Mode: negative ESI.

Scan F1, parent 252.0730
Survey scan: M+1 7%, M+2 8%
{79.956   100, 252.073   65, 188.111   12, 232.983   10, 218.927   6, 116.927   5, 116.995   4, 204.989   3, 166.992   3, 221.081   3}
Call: Tentative formulas, best first: C9H18NO3S2-, score 0.10. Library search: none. Retention 6.3 min. Energy setting: 40.

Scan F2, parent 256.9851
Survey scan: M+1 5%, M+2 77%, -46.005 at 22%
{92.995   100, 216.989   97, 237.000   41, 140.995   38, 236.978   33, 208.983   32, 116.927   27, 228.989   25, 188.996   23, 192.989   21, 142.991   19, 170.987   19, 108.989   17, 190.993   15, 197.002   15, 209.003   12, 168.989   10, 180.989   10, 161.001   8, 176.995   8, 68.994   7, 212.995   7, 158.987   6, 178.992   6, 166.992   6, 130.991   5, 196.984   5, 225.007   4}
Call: Mass differences fit HF to 236.978, CO to 228.989, CH4S to 208.983. Formula: undetermined. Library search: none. Retention 6.3 min. Energy setting: 40.

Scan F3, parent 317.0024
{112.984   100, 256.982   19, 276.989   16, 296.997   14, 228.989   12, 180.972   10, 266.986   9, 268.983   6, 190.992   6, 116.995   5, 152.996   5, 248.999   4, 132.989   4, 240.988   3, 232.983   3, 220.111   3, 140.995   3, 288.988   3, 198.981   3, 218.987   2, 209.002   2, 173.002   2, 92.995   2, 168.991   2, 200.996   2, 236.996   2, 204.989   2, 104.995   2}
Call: Formula: undetermined. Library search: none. The spectrum may be mixed. Retention 6.3 min. Energy setting: 40.

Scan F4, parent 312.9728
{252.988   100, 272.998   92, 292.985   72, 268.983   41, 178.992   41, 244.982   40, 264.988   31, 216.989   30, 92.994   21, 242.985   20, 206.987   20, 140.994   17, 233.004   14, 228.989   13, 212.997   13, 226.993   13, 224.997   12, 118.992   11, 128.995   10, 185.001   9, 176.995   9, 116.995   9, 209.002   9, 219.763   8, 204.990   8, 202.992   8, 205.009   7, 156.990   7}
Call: Mass differences fit CO2 to 268.983. Formula: undetermined. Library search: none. The spectrum may be mixed. Retention 6.3 min. Energy setting: 40.

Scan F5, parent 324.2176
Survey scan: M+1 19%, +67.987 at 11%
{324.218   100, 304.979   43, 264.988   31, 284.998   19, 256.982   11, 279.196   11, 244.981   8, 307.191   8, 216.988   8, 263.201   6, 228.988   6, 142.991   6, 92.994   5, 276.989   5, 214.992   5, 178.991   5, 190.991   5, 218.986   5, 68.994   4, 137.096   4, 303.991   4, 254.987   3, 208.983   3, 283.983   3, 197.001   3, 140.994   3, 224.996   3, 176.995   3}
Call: Mass differences fit NH3 to 307.191, CH3NO to 279.196. Formula: undetermined. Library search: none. Retention 6.4 min. Energy setting: 40.

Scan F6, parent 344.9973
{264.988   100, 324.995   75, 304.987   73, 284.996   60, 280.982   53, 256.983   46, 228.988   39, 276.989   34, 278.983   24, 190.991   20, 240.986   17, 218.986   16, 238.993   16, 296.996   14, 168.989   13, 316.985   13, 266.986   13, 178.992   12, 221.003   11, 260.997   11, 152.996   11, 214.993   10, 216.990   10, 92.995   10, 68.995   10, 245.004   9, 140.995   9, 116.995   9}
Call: Mass differences fit CH2O2 + H2O to 280.982. Formula: undetermined. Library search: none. The spectrum may be mixed. Retention 6.4 min. Energy setting: 40.

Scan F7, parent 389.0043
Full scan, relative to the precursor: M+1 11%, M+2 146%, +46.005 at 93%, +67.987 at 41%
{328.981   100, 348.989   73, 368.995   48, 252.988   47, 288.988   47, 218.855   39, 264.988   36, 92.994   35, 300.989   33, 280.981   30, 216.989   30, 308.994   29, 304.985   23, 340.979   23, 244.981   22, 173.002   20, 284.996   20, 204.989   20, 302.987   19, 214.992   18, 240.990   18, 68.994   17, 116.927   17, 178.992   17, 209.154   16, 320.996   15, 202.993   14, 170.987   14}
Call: Mass differences fit HF to 368.995, C2H4O2 to 328.981. Formula: undetermined. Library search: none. Retention 6.4 min. Energy setting: 40.

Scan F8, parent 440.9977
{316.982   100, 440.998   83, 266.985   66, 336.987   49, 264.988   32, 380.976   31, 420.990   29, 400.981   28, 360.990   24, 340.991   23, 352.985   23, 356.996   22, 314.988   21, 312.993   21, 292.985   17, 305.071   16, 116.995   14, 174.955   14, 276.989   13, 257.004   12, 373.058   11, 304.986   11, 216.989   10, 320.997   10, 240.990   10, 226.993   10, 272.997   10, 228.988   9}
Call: Mass differences fit C2H4O2 to 380.976. Formula: undetermined. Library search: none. The spectrum may be mixed. Retention 6.4 min. Energy setting: 40.

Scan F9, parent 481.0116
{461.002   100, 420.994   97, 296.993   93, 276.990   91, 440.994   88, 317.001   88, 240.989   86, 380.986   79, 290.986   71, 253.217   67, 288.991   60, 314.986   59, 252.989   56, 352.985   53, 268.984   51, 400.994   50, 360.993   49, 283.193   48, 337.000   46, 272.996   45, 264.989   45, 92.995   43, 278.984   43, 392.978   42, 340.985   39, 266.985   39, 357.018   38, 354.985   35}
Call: Reads as metal adduct ion. The spectrum may be mixed. Retention 6.5 min. Energy setting: 40.

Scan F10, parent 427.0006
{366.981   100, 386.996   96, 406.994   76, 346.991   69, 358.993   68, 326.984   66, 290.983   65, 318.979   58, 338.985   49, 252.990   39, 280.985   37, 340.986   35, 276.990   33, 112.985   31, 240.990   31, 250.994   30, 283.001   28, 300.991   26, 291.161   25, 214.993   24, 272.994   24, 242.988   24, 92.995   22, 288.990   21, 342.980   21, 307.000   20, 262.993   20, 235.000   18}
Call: Mass differences fit HF to 406.994, C2H4O2 to 366.981. Tentative formulas, best first: C16H11BrF3N4O2-, score 0.14. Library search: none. The spectrum may be mixed. Retention 6.5 min. Energy setting: 40.

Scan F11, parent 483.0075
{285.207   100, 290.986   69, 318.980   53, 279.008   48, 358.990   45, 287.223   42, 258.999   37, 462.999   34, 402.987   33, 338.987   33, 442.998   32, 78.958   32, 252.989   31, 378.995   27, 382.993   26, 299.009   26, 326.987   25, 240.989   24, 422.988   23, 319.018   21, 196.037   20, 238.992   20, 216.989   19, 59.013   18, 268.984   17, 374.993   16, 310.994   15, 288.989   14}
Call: Mass differences fit HF to 462.999. Formula: undetermined. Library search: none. The spectrum may be mixed. Retention 6.5 min. Energy setting: 40.

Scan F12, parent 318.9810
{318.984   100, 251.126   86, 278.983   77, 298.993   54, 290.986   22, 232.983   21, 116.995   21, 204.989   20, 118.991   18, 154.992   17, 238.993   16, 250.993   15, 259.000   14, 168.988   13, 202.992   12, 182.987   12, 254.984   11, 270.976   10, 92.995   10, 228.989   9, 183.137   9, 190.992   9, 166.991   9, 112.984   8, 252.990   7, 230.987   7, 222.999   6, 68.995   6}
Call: Formula: undetermined. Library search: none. The spectrum may be mixed. Retention 6.5 min. Energy setting: 40.

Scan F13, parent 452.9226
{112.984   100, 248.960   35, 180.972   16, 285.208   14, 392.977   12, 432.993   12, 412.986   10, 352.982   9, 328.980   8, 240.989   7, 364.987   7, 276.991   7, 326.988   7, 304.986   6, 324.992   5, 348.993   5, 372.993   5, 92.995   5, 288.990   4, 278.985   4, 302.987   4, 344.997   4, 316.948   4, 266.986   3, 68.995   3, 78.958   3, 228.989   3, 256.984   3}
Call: Reads as inorganic or metal-containing ion. This scan alone may not settle the call. The spectrum may be mixed. Retention 6.6 min. Energy setting: 40.

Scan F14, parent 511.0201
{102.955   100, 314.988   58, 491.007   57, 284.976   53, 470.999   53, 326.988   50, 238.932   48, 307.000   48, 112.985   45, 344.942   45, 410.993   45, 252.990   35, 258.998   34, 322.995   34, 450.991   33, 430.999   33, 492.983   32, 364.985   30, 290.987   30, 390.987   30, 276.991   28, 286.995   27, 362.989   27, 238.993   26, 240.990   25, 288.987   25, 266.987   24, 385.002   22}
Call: Reads as inorganic or metal-containing ion. This scan alone may not settle the call. The spectrum may be mixed. Retention 6.6 min. Energy setting: 40.

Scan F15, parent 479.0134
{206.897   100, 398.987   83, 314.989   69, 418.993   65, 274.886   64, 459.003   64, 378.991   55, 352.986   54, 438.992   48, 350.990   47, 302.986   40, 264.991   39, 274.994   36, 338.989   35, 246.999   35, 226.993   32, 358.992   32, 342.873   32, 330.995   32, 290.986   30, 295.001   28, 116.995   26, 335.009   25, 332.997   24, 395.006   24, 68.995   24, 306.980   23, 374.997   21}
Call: Mass differences fit HF to 459.003, C2H4O2 to 418.993. Formula: undetermined. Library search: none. The spectrum may be mixed. Retention 6.6 min. Energy setting: 40.

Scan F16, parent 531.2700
{295.264   100 C19H35O2-, 463.283   36, 326.984   11, 346.994   9, 366.999   8, 470.999   7, 511.015   7, 387.007   7, 302.988   6, 491.004   6, 290.987   6, 78.958   5 O3P-, 295.226   5, 92.995   5 C3H2NaO2-, 252.989   4, 68.994   4 CH2NaO2-, 276.989   4, 450.990   4, 322.994   4, 314.987   4, 152.996   4, 410.989   4, 430.985   4, 240.990   3, 296.993   3, 140.995   3, 362.992   3, 342.989   3}
Call: Likely formula C23H45O7P ([M-H+HCOONa]-, ion C24H45NaO9P-). Another ion of the same compound would help confirm this. The spectrum may be mixed. Retention 6.6 min. Energy setting: 40.

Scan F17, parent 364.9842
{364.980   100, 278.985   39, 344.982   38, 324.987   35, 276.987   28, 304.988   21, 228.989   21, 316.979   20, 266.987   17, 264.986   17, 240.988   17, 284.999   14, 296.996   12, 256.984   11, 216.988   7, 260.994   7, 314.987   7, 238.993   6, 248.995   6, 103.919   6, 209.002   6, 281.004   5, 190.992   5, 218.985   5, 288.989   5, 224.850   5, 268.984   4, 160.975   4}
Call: Mass differences fit CH4S to 316.979, C3H2O3 to 278.985. Formula: undetermined. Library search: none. The spectrum may be mixed. Retention 6.6 min. Energy setting: 40.

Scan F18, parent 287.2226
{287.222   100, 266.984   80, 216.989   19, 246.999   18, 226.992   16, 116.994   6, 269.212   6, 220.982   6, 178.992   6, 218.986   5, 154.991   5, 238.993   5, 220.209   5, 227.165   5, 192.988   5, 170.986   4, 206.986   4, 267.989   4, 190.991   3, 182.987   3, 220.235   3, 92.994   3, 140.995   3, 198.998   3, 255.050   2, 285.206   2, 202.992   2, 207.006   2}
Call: Best ion formula, uncertain: C16H31O4-. The spectrum may be mixed. Retention 6.6 min. Energy setting: 40.

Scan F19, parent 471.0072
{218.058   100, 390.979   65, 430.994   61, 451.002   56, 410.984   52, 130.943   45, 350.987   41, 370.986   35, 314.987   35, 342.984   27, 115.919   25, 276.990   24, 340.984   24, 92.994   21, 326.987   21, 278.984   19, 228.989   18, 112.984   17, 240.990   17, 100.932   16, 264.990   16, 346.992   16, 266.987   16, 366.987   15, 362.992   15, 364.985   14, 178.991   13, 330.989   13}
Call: Mass differences fit HF to 451.002, C2H4O2 to 410.984. Formula: undetermined. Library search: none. The spectrum may be mixed. Retention 6.6 min. Energy setting: 40.

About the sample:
Species: Edwardsiella tarda
Acquired on: Agilent 6470A
Sample: treatment: exogenous L-arginine; strain: ATCC 15947; medium: M9 minimal medium; material: Bacterial cells; time: 5 h; sample source: Wild-type
Study: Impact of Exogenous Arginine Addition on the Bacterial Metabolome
